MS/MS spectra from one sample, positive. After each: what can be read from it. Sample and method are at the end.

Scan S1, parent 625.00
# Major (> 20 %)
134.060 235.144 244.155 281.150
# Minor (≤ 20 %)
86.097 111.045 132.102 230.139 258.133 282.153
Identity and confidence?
Likely inorganic or metal-containing ion. A better scan would help confirm this. RT = 0.7 min

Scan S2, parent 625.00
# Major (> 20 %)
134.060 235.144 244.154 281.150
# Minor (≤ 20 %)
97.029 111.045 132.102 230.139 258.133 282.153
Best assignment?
Likely inorganic or metal-containing ion. A better scan would help confirm this. RT = 0.7 min

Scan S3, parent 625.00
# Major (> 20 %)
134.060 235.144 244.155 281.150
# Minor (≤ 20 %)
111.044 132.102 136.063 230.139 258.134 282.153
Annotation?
Likely inorganic or metal-containing ion. A better scan would help confirm this. RT = 0.7 min

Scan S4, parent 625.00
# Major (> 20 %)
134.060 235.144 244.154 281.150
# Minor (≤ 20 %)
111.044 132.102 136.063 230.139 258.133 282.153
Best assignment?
Likely inorganic or metal-containing ion. A better scan would help confirm this. RT = 0.7 min

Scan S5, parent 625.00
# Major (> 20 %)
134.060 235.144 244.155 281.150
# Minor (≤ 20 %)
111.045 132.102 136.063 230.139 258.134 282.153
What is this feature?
Likely inorganic or metal-containing ion. A better scan would help confirm this. RT = 0.7 min

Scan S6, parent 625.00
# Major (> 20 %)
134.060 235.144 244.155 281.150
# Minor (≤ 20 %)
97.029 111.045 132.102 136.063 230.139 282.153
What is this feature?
Likely inorganic or metal-containing ion. A better scan would help confirm this. RT = 0.7 min

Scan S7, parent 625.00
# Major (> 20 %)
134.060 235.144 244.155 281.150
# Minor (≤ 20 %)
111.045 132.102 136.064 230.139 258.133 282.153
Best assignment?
Likely inorganic or metal-containing ion. A better scan would help confirm this. RT = 0.7 min

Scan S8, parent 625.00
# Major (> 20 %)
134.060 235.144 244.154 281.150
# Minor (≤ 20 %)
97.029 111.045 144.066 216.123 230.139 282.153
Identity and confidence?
Likely inorganic or metal-containing ion. A better scan would help confirm this. RT = 0.7 min

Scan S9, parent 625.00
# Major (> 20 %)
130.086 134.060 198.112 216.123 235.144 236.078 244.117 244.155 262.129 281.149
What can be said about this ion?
Likely inorganic or metal-containing ion. A better scan would help confirm this. RT = 0.7 min

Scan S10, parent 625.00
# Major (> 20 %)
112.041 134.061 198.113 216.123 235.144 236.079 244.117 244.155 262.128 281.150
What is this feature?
Likely inorganic or metal-containing ion. A better scan would help confirm this. RT = 0.7 min

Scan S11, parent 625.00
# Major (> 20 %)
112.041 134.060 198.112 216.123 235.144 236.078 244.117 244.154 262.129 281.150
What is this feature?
Likely inorganic or metal-containing ion. A better scan would help confirm this. RT = 0.7 min

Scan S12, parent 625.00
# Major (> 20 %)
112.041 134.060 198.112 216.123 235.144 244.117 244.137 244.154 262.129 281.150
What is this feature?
Likely inorganic or metal-containing ion. A better scan would help confirm this. RT = 0.7 min

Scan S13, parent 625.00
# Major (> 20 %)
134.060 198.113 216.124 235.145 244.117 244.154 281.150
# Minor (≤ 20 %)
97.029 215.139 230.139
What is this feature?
Likely inorganic or metal-containing ion. A better scan would help confirm this. RT = 0.7 min

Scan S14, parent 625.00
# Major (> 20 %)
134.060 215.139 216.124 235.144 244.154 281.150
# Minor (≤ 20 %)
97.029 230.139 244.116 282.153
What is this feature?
Likely inorganic or metal-containing ion. A better scan would help confirm this. RT = 0.7 min

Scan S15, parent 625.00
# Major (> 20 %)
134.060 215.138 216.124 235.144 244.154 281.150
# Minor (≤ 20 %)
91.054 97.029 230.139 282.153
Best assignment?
Likely inorganic or metal-containing ion. A better scan would help confirm this. RT = 0.7 min

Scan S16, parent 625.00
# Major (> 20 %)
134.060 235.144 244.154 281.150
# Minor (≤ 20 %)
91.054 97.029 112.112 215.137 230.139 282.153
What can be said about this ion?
Likely inorganic or metal-containing ion. A better scan would help confirm this. RT = 0.7 min

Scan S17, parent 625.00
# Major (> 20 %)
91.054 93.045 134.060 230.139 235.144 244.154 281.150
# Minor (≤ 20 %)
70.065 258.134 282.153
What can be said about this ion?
Likely inorganic or metal-containing ion. A better scan would help confirm this. RT = 0.7 min

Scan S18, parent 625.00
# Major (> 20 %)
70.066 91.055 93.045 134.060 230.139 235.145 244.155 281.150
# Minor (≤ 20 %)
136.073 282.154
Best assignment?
Likely inorganic or metal-containing ion. A better scan would help confirm this. RT = 0.7 min

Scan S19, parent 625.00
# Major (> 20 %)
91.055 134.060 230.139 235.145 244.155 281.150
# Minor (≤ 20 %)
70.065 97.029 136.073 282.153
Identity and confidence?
Likely inorganic or metal-containing ion. A better scan would help confirm this. RT = 0.8 min

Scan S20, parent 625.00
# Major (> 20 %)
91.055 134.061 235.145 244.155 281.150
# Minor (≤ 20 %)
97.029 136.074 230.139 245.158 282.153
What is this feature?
Likely inorganic or metal-containing ion. A better scan would help confirm this. RT = 0.8 min

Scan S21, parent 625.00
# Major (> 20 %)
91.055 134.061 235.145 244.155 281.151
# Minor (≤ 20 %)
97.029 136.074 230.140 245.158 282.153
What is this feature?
Likely inorganic or metal-containing ion. A better scan would help confirm this. RT = 0.8 min

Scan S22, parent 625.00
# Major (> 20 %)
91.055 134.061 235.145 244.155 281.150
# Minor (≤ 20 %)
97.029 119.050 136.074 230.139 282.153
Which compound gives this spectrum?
Likely inorganic or metal-containing ion. A better scan would help confirm this. RT = 0.8 min

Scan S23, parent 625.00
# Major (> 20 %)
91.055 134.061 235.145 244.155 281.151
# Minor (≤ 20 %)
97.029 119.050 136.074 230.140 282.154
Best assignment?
Likely inorganic or metal-containing ion. A better scan would help confirm this. RT = 0.8 min

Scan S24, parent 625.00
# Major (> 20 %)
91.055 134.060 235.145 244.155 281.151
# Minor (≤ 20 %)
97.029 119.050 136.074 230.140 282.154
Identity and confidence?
Likely inorganic or metal-containing ion. A better scan would help confirm this. RT = 0.8 min

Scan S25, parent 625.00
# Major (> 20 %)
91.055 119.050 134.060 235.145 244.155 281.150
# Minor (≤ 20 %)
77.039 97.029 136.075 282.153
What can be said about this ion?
Likely inorganic or metal-containing ion. A better scan would help confirm this. RT = 0.8 min

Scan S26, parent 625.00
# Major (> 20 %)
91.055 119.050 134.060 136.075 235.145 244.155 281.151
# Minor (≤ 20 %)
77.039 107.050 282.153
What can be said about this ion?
Likely inorganic or metal-containing ion. A better scan would help confirm this. RT = 0.8 min

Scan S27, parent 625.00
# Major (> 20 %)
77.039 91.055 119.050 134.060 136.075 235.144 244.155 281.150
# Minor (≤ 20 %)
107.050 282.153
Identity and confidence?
Likely inorganic or metal-containing ion. A better scan would help confirm this. RT = 0.8 min

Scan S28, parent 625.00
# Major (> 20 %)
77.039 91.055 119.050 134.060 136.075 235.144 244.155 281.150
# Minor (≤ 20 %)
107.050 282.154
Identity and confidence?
Likely inorganic or metal-containing ion. A better scan would help confirm this. RT = 0.8 min

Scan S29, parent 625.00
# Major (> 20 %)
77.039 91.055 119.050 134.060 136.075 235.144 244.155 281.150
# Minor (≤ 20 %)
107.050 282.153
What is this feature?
Likely inorganic or metal-containing ion. A better scan would help confirm this. RT = 0.8 min

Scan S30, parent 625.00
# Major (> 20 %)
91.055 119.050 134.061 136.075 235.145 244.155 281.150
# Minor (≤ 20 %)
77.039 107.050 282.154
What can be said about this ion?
Likely inorganic or metal-containing ion. A better scan would help confirm this. RT = 0.8 min

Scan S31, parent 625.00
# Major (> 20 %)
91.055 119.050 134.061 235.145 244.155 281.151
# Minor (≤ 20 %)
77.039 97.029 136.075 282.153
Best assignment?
Likely inorganic or metal-containing ion. A better scan would help confirm this. RT = 0.8 min

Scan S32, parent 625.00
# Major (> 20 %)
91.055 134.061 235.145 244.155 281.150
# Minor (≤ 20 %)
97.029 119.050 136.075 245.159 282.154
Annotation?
Likely inorganic or metal-containing ion. A better scan would help confirm this. RT = 0.8 min

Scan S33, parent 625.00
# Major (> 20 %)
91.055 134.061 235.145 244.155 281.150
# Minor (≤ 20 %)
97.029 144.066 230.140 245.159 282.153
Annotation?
Likely inorganic or metal-containing ion. A better scan would help confirm this. RT = 0.8 min

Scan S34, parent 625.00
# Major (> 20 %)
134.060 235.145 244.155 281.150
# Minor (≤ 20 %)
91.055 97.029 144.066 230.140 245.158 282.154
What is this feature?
Likely inorganic or metal-containing ion. A better scan would help confirm this. RT = 0.8 min

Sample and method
Source given for the study: cover crops
Material: root exudate
Method: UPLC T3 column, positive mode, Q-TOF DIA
Setting: hydroponic
Data set: CoverCrop RootExudates LCMS/MS DIA
Repository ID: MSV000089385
